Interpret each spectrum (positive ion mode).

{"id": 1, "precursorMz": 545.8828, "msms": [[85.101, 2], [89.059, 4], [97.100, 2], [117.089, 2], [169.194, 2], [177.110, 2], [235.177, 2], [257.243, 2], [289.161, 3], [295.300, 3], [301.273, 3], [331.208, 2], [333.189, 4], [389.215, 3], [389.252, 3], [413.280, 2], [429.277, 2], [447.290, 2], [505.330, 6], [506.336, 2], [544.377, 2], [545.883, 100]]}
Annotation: Low-mass fragments fit 169.194 C12H25+, 89.059 C4H9O2+, 85.101 C6H13+. Commonly read as 89.059 (polyethylene glycol unit), though other structures fit. It comes off at 596 s.

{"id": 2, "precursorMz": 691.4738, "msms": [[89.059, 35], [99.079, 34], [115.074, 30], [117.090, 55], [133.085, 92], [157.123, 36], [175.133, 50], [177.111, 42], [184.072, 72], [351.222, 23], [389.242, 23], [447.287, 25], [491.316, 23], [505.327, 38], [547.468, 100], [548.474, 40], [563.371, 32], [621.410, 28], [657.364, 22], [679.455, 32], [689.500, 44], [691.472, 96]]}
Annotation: Low-mass fragments fit 89.059 C4H9O2+. Commonly read as 89.059 (polyethylene glycol unit), though other structures fit. It comes off at 598 s.

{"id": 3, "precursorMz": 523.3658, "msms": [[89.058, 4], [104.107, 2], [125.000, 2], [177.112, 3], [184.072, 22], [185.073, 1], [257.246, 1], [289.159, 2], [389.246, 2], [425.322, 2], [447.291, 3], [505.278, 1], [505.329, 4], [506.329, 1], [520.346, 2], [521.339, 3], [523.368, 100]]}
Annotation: Low-mass fragments fit 104.107 C5H14NO+, 89.058 C4H9O2+. Commonly read as 89.058 (polyethylene glycol unit), though other structures fit. It comes off at 599 s.

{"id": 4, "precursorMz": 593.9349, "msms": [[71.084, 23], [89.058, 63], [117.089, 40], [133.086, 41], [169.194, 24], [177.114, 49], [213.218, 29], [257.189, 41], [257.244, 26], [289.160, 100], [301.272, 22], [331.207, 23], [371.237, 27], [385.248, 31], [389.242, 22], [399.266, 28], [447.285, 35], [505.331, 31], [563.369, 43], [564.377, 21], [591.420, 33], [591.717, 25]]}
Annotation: Low-mass fragments fit 169.194 C12H25+, 71.084 C5H11+. It comes off at 601 s.

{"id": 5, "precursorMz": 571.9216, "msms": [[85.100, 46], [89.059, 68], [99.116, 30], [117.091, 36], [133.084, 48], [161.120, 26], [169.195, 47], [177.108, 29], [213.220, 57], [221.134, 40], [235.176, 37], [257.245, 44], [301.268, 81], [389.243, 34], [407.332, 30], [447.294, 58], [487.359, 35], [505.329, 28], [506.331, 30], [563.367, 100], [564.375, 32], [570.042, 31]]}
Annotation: Low-mass fragments fit 169.195 C12H25+, 99.116 C7H15+, 89.059 C4H9O2+, 85.100 C6H13+. Commonly read as 89.059 (polyethylene glycol unit), though other structures fit. It comes off at 605 s.

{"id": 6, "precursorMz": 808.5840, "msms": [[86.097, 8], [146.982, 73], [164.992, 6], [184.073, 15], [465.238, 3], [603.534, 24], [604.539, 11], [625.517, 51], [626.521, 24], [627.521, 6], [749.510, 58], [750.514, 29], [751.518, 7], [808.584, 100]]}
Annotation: Ion C44H84NNaO8P+, likely [M+Na]+ of C44H84NO8P; structure open. It comes off at 729 s.
Assigned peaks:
- m/z 86.097 C5H12N+
- m/z 146.982 C2H5NaO4P+
- m/z 164.992 C2H7NaO5P+
- m/z 465.238 C23H39NaO6P+
- m/z 749.510 C41H75NaO8P+
- m/z 808.584 precursor

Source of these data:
Source given for the study: food metagenome
Instrument: maXis
Preparation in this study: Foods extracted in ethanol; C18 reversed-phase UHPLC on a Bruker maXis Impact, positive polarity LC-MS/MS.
Extract: ethanol
Material: food
Dose: 1x dilution
Method: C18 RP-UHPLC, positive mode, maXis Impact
Dataset: FOOD Project - Plate 1
